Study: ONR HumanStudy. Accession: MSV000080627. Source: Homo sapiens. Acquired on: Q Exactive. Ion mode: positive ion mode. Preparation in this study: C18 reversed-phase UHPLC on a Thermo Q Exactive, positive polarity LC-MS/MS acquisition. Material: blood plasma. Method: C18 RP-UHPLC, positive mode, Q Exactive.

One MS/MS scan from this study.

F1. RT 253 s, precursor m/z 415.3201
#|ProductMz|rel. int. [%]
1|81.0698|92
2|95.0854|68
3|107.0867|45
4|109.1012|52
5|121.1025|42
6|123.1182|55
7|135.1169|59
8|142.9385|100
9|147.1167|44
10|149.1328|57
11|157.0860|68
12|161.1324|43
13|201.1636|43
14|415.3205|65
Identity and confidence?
Ion formula C27H43O3+; adduct and structure open.
